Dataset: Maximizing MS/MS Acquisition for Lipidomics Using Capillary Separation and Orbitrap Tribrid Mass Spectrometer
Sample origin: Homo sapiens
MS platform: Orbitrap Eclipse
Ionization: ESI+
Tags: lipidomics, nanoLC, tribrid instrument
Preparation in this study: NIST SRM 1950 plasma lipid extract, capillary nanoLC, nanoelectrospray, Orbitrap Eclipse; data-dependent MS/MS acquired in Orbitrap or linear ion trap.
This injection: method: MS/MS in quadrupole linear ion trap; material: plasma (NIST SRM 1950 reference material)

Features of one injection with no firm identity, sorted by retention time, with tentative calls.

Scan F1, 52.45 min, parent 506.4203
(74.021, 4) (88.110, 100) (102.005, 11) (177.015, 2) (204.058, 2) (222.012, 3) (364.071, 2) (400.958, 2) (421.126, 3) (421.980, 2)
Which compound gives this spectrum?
Best ion formula, uncertain: C31H56NO4+. Much of the strong signal is not assigned to this ion.

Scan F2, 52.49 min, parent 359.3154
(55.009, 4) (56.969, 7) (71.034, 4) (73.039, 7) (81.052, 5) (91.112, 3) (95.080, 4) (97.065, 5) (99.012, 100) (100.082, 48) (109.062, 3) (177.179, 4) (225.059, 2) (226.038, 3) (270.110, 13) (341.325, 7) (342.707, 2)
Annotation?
Best ion formula, uncertain: C21H43O4+. This scan alone may not settle the call. Much of the strong signal is not assigned to this ion.

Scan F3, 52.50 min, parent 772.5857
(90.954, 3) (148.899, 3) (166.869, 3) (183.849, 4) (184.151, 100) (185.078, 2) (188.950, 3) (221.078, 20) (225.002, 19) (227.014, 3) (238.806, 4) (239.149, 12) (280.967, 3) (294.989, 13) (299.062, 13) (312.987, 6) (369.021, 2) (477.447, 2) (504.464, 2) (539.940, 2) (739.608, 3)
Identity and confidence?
Best ion formula, uncertain: C43H83NO8P+. Much of the strong signal is not assigned to this ion.

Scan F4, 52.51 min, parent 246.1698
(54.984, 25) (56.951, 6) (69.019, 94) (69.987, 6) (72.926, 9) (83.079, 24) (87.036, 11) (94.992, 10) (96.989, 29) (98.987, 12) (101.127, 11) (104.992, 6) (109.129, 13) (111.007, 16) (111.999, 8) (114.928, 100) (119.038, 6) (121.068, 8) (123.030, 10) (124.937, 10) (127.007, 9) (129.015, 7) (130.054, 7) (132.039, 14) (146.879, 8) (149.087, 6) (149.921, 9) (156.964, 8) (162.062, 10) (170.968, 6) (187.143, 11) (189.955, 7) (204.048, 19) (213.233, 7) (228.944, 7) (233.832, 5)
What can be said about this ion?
Best ion formula, uncertain: C12H24NO4+. Much of the strong signal is not assigned to this ion.

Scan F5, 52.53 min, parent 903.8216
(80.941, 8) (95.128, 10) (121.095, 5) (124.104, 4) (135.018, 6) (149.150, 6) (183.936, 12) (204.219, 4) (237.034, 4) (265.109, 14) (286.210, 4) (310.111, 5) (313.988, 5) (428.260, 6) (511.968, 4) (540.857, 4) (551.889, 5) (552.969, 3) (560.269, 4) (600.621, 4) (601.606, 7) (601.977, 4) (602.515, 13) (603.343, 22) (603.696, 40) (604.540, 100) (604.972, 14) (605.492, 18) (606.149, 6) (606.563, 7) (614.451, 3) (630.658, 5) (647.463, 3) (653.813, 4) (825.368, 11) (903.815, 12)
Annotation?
Best ion formula, uncertain: C57H108NO6+. The selected precursor is its M+1 isotope peak.

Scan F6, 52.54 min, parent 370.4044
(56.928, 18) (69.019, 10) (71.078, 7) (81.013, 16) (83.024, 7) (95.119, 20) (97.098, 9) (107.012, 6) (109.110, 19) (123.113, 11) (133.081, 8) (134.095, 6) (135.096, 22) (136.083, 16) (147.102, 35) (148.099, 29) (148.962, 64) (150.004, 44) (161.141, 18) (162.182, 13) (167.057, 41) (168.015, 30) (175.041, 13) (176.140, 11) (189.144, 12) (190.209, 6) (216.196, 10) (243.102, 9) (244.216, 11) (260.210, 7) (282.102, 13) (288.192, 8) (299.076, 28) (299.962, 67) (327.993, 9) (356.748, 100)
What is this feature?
Not annotated.

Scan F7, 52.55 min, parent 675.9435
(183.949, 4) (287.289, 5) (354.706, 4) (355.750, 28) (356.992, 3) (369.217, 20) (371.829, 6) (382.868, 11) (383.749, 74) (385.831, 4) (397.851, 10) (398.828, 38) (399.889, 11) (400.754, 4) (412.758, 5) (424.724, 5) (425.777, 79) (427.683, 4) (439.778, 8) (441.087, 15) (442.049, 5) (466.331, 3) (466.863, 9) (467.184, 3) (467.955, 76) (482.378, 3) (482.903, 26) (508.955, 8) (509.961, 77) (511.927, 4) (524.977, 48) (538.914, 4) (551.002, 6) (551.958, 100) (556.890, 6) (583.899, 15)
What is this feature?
Reads as inorganic or metal-containing ion.

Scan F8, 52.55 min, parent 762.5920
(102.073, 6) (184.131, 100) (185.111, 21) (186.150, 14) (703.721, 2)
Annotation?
Best ion formula, uncertain: C42H83NO8P+. The selected precursor is its M+2 isotope peak.

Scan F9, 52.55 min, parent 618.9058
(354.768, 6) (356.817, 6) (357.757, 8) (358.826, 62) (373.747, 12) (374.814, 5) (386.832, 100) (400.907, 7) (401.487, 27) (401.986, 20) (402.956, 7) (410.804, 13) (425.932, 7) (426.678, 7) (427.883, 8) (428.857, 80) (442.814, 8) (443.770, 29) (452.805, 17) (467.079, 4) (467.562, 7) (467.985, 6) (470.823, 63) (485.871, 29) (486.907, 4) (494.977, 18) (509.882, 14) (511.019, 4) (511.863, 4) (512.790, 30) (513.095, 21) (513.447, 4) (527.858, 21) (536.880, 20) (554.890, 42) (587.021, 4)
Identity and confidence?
Reads as inorganic or metal-containing ion.

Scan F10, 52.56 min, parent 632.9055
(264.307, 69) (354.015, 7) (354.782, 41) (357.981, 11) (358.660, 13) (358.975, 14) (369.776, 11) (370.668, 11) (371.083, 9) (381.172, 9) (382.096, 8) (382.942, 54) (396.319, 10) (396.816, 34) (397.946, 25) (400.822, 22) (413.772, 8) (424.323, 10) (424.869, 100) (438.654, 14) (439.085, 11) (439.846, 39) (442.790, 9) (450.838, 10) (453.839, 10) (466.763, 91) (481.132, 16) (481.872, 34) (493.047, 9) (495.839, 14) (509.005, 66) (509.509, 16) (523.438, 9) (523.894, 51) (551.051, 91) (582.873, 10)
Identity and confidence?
Reads as inorganic or metal-containing ion.

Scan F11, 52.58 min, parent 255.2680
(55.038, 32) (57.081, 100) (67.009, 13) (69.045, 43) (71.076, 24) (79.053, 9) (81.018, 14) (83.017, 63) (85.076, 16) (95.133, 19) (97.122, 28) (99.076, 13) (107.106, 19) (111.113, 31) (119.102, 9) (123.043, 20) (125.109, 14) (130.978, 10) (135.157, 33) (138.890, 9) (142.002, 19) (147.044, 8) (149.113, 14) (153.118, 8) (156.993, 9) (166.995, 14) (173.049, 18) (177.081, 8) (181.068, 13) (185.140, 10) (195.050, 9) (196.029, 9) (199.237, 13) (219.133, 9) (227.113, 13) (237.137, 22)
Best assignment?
No annotation.

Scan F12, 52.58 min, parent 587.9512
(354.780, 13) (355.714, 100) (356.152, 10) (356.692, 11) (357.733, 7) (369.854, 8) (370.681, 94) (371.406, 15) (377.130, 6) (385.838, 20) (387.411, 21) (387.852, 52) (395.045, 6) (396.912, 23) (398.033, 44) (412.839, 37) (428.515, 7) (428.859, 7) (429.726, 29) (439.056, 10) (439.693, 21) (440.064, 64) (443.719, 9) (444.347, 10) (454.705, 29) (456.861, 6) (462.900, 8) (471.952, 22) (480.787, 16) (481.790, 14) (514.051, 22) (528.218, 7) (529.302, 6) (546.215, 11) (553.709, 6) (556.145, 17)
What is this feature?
Reads as inorganic or metal-containing ion.

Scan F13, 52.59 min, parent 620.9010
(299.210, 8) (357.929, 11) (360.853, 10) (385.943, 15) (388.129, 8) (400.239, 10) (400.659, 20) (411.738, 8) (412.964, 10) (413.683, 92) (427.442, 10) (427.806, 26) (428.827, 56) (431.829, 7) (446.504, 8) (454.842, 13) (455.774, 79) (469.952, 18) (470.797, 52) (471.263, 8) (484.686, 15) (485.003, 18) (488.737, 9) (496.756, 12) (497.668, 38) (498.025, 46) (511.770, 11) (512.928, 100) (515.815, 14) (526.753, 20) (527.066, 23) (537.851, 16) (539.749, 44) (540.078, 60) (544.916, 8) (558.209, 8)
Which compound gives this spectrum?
Reads as inorganic or metal-containing ion.

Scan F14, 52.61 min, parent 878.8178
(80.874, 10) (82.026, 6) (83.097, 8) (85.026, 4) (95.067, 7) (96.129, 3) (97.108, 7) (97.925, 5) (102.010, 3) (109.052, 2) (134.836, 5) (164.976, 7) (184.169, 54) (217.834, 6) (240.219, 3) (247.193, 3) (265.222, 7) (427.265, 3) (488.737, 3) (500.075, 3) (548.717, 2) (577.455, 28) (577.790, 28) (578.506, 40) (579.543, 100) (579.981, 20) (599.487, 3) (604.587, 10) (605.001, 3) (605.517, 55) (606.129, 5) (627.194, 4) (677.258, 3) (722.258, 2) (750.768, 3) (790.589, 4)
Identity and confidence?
Best ion formula, uncertain: C55H108NO6+.

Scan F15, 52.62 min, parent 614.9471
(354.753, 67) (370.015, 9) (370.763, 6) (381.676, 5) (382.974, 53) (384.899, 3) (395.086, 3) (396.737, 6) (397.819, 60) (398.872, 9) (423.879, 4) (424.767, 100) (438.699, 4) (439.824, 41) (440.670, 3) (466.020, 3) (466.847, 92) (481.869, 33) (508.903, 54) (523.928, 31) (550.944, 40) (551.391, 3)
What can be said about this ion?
Reads as inorganic or metal-containing ion.

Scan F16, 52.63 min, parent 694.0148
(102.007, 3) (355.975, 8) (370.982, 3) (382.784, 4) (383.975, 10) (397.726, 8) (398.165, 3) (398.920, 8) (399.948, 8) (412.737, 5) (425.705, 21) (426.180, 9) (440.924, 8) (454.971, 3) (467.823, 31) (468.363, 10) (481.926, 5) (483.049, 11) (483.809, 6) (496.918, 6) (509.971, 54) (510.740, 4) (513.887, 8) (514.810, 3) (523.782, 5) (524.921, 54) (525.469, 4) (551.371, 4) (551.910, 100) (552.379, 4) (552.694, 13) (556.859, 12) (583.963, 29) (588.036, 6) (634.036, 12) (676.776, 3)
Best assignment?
Reads as inorganic or metal-containing ion.
